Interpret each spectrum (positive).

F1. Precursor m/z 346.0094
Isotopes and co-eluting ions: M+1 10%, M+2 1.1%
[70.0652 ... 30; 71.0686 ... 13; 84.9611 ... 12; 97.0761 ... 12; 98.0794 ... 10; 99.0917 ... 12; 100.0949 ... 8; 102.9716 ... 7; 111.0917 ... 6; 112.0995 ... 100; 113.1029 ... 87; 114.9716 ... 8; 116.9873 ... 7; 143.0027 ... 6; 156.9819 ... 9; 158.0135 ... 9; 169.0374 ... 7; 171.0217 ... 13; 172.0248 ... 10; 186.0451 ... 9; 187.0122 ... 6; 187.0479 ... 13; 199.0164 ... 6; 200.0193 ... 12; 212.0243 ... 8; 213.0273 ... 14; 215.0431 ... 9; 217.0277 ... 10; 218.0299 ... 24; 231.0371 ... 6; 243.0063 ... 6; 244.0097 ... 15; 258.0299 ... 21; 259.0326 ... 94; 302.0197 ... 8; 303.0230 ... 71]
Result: Probably not a sample metabolite as such: iron adduct ion, FeC10H14N2O8+. This scan alone may not settle the call. It comes off at 4.1 min. CE 35.

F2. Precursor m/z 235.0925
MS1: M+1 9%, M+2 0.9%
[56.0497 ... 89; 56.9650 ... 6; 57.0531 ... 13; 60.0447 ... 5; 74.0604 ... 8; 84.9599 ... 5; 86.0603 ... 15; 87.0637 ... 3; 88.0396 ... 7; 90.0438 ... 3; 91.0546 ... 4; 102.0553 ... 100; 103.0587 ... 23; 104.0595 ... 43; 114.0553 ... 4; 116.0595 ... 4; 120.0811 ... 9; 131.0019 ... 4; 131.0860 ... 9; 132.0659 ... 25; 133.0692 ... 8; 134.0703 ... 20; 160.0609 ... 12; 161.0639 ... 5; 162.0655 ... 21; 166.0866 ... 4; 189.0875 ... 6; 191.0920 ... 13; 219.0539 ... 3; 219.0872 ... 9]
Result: [M+H]+ of C8H14N2O6; best candidate, uncertain: Ethylenediaminetriacetic acid, O=C(O)CNCCN(CC(=O)O)CC(=O)O. Likely class: Carboxylic acids and derivatives. It comes off at 4.0 min. CE 35.
Fragment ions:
  189.0875 = C7H13N2O4+ loss of CH2O2
  160.0609 = C6H10NO4+ loss of C2H5NO2
  132.0659 = C5H10NO3+
  114.0553 = C5H8NO2+
  102.0553 = C4H8NO2+
  88.0396 = C3H6NO2+
  86.0603 = C4H8NO+
  74.0604 = C3H8NO+
  60.0447 = C2H6NO+
  56.0497 = C3H6N+
Structure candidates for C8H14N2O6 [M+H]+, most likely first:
  Ethylenediaminetriacetic acid, O=C(O)CNCCN(CC(=O)O)CC(=O)O (0.61)
  not listed (0.39)

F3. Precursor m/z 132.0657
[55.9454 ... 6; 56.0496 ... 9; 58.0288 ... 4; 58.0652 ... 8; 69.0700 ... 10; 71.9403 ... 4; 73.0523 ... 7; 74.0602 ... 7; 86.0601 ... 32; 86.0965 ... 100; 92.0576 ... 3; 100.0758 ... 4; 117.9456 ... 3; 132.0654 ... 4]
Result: The ion is C5H10NO3+. May be an in-source fragment. Much of the strong signal is not assigned to this ion. The spectrum may be mixed. It comes off at 4.1 min. CE 35.

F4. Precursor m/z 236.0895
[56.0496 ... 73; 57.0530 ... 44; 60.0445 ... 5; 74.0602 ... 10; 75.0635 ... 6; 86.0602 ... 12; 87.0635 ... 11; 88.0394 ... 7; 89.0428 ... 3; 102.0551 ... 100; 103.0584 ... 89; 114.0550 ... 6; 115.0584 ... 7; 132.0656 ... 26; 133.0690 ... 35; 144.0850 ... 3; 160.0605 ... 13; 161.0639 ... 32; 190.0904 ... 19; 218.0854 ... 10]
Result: By mass alone: 160.0605 C6H10NO4+, 132.0656 C5H10NO3+, 114.0550 C5H8NO2+, 102.0551 C4H8NO2+, 88.0394 C3H6NO2+, 86.0602 C4H8NO+, 74.0602 C3H8NO+, 56.0496 C3H6N+. The spectrum may be mixed. It comes off at 4.1 min. CE 35.

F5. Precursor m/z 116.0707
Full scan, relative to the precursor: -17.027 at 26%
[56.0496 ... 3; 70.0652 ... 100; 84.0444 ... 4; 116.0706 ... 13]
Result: Likely Proline, O=C(O)C1CCCN1 (C5H9NO2, [M+H]+). Likely class: Carboxylic acids and derivatives. It comes off at 4.1 min. CE 35.
Fragment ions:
  116.0706 = C5H10NO2+ precursor
  70.0652 = C4H8N+ pyrrolinium (proline/pyrrolidine immonium)
Structure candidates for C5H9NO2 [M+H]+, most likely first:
  Proline, O=C(O)C1CCCN1 (0.71)
  not listed (0.29)

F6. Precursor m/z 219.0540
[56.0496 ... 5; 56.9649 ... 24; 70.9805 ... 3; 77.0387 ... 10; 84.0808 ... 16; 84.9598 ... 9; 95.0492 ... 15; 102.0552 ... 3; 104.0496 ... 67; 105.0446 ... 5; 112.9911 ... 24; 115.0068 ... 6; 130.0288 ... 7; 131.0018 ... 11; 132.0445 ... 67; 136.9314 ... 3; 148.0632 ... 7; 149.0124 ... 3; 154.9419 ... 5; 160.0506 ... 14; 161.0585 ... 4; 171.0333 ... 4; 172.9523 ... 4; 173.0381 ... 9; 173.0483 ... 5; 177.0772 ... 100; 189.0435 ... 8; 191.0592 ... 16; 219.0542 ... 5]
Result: By mass alone: 104.0496 C7H6N+, 95.0492 C6H7O+, 84.0808 C5H10N+, 77.0387 C6H5+. The spectrum may be mixed. It comes off at 4.1 min. CE 35.

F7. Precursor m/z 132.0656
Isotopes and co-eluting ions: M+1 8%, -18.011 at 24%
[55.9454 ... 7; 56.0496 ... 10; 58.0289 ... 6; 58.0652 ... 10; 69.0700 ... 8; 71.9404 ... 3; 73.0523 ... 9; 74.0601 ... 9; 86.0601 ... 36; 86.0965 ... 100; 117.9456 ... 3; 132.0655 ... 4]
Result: The ion is C5H10NO3+. May be an in-source fragment. Much of the strong signal is not assigned to this ion. It comes off at 4.1 min. CE 35.

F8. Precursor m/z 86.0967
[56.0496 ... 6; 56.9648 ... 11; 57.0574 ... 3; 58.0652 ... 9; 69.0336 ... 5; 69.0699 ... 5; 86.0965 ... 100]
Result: The ion is C5H12N+. This scan alone may not settle the call. It comes off at 4.1 min. CE 35.
Fragment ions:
  86.0965 = C5H12N+ precursor
  69.0699 = C5H9+ loss of NH3
  58.0652 = C3H8N+ loss of C2H4
  56.0496 = C3H6N+ loss of C2H6

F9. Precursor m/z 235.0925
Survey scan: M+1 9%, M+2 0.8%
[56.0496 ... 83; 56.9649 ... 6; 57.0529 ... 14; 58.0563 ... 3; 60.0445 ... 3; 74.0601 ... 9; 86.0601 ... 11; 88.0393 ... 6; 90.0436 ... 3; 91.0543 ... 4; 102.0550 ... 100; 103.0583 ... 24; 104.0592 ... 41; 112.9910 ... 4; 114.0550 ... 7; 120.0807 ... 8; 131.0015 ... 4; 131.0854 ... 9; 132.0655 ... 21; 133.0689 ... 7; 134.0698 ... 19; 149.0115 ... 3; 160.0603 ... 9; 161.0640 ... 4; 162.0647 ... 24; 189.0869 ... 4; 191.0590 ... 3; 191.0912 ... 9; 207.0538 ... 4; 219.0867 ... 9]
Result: [M+H]+ of C8H14N2O6; best candidate, uncertain: Ethylenediaminetriacetic acid, O=C(O)CNCCN(CC(=O)O)CC(=O)O. Likely class: Carboxylic acids and derivatives. It comes off at 4.1 min. CE 35.
Fragment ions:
  189.0869 = C7H13N2O4+ loss of CH2O2
  160.0603 = C6H10NO4+ loss of C2H5NO2
  132.0655 = C5H10NO3+
  114.0550 = C5H8NO2+
  102.0550 = C4H8NO2+
  91.0543 = C7H7+
  88.0393 = C3H6NO2+
  86.0601 = C4H8NO+
  74.0601 = C3H8NO+
  56.0496 = C3H6N+
Structure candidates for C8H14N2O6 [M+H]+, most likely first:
  Ethylenediaminetriacetic acid, O=C(O)CNCCN(CC(=O)O)CC(=O)O (0.61)
  not listed (0.39)

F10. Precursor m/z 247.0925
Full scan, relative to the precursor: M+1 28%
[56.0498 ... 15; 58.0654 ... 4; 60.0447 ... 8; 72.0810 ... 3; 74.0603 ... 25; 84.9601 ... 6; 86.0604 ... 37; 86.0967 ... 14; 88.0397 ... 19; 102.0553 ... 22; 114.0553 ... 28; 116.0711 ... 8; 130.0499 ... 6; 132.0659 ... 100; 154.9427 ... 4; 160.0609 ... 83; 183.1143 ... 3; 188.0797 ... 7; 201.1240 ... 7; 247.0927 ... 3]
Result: By mass alone: 160.0609 C6H10NO4+, 132.0659 C5H10NO3+, 130.0499 C5H8NO3+, 116.0711 C5H10NO2+, 114.0553 C5H8NO2+, 102.0553 C4H8NO2+, 88.0397 C3H6NO2+, 86.0967 C5H12N+, 86.0604 C4H8NO+, 74.0603 C3H8NO+, 60.0447 C2H6NO+, 56.0498 C3H6N+. It comes off at 4.1 min. CE 35.

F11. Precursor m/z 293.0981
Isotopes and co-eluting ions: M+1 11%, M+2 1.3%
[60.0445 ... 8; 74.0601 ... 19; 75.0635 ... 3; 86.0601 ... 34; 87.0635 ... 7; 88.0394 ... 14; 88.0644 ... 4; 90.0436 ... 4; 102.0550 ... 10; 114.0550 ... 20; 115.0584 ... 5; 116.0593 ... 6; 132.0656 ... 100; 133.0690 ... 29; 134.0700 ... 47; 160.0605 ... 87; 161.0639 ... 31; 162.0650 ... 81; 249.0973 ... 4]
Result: Likely EDTA, O=C(O)CN(CCN(CC(=O)O)CC(=O)O)CC(=O)O (C10H16N2O8, [M+H]+). Likely class: Carboxylic acids and derivatives. It comes off at 4.1 min. CE 35.
Fragment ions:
  160.0605 = C6H10NO4+ from *CCN(CC(=O)O)CC(=O)O
  132.0656 = C5H10NO3+
  114.0550 = C5H8NO2+
  102.0550 = C4H8NO2+
  88.0394 = C3H6NO2+
  86.0601 = C4H8NO+
  74.0601 = C3H8NO+
  60.0445 = C2H6NO+
Structure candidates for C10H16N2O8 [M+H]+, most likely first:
  EDTA, O=C(O)CN(CCN(CC(=O)O)CC(=O)O)CC(=O)O (0.77)
  CC(N(CC(=O)O)CC(=O)O)N(CC(=O)O)CC(=O)O (0.03)
  not listed (0.20)

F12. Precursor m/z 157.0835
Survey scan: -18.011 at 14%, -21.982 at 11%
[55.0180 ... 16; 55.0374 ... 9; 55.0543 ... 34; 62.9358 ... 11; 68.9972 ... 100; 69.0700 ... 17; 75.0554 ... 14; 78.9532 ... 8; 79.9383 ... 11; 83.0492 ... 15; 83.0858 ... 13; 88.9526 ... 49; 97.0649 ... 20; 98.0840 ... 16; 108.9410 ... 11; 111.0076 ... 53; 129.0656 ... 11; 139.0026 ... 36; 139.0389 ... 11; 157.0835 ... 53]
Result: By mass alone: 129.0656 C5H9N2O2+, 83.0492 C5H7O+. It comes off at 4.1 min. CE 35.

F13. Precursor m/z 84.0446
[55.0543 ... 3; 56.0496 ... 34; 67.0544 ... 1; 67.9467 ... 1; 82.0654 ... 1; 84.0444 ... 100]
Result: Likely formula C4H5NO ([M+H]+, ion C4H6NO+). It comes off at 4.1 min. CE 35.
Fragment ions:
  84.0444 = C4H6NO+ precursor
  56.0496 = C3H6N+ loss of CO

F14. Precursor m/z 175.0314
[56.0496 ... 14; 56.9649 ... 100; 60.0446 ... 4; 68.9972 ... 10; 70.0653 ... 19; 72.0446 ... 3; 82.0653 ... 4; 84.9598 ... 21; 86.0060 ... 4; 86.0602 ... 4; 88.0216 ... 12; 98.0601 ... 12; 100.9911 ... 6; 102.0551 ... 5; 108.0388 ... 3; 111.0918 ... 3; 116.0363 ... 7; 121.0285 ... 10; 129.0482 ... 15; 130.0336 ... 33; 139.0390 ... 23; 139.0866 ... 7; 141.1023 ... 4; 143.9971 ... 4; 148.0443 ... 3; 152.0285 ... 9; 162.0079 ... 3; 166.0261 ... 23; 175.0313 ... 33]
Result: By mass alone: 102.0551 C4H8NO2+, 98.0601 C5H8NO+. It comes off at 4.1 min. CE 35.

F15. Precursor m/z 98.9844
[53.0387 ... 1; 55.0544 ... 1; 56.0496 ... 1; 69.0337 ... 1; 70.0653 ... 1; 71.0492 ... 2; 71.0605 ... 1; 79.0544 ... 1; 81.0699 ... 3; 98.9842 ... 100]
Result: Not annotated. It comes off at 4.0 min. CE 35.

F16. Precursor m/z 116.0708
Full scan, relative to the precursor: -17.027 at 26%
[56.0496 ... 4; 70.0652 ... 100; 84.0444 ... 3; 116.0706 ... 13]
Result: Likely Proline, O=C(O)C1CCCN1 (C5H9NO2, [M+H]+). Likely class: Carboxylic acids and derivatives. It comes off at 4.1 min. CE 35.
Fragment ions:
  116.0706 = C5H10NO2+ precursor
  70.0652 = C4H8N+ pyrrolinium (proline/pyrrolidine immonium)
Structure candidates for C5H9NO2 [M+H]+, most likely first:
  Proline, O=C(O)C1CCCN1 (0.71)
  not listed (0.29)

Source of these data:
Acquired on: Thermo Orbitrap ID-X tribrid
Run type: pooled QC
Sample: material: Blood (plasma); chromatography: Reversed phase; Thermo Accucore C18 (100 2.1mm, 2.6um)
Project: Metabolomics of COVID patients
